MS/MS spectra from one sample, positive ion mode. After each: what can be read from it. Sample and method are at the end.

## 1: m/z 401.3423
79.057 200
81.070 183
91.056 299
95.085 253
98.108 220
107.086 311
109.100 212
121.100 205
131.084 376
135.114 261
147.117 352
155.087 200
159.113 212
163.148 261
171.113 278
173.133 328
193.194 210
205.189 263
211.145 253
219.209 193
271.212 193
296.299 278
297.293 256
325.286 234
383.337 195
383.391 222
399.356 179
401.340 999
Ion formula C27H45O2+; adduct and structure open. Some main peaks are unassigned, so the spectrum may be mixed. It comes off at 9.6 min.

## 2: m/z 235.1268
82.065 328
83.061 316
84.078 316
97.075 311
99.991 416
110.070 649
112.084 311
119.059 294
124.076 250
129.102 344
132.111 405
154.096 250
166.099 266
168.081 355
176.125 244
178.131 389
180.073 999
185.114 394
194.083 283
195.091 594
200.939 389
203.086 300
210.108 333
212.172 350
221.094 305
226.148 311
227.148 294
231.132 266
Low-mass fragments fit 83.061 C4H7N2+, 82.065 C5H8N+. No formula scored well. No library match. It comes off at 2.6 min.

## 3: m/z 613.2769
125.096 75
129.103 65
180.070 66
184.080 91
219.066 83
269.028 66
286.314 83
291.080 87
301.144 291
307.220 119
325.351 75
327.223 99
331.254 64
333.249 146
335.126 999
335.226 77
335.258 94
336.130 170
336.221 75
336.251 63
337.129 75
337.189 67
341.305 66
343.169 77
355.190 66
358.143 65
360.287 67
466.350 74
Low-mass fragments fit 129.103 C6H13N2O+. No formula scored well. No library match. It comes off at 7.4 min.

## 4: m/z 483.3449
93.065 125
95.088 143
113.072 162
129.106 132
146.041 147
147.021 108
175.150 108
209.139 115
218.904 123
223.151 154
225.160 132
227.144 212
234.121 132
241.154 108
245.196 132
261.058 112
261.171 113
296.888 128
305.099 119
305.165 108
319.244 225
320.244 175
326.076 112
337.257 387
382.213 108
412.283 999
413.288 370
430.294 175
Likely glycocholic acid, CC(CCC(=O)NCC(=O)O)C1CCC2C3C(O)CC4CC(O)CCC4(C)C3CC(O)C12C or a close isomer (C26H43NO6, [M+NH4]+). Class: Steroids and steroid derivatives. Confidence 0.74. It comes off at 4.8 min.
Peak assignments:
  430.294 C26H40NO4+ (loss of 2 H2O + NH3)
  412.283 C26H38NO3+ (loss of H9NO3)
  337.257 C17H37O6+ (loss of C9H10N2)
  320.244 C16H34NO5+ (loss of C10H13NO)
  319.244 C24H31+ (loss of C2H16N2O6)
  261.171 C13H25O5+
  241.154 C12H21N2O3+
  227.144 C16H19O+
  225.160 C12H21N2O2+
  209.139 C9H21O5+
  113.072 C5H9N2O+
  93.065 C2H9N2O2+

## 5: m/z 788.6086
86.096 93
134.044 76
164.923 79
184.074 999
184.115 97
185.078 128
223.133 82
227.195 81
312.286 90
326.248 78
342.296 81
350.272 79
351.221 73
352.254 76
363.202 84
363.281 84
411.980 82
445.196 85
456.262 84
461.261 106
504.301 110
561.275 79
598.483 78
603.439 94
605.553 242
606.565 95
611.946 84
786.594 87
Tentative composition C44H85NO8P+. The selected precursor is its M+2 isotope peak. Confidence 0.69. It comes off at 7.3 min.

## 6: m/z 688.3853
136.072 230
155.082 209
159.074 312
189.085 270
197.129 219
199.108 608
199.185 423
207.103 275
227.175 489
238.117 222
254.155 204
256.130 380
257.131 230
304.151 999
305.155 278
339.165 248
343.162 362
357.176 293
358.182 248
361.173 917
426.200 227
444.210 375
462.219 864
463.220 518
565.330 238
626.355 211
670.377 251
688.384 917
Neutral losses: H2O to 670.377. No formula scored well. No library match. It comes off at 3.2 min.

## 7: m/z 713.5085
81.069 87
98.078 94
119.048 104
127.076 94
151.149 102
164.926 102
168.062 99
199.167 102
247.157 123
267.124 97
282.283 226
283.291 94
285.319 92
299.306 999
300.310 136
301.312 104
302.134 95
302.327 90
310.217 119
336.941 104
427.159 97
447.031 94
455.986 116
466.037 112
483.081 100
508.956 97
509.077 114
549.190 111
Low-mass fragments fit 151.149 C11H19+, 127.076 C7H11O2+. No formula scored well. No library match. It comes off at 6.1 min.

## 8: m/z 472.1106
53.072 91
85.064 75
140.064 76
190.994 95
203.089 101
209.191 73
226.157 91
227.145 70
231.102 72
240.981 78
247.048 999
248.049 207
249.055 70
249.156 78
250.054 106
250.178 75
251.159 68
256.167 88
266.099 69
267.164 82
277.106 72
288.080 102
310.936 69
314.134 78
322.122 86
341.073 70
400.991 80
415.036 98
Ranked ion formulas (unconfirmed): C20H26NO8S2+, score 0.09. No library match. It comes off at 4.9 min.

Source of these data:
Sample origin: Pseudomonas aeruginosa
Acquired on: maXis
Treatment: no bicarbonate (control)
Strain: PACF09
Dataset: Bicarbonate and Pseudomonas 3D
Keywords: 3D Microbial culture
Accession: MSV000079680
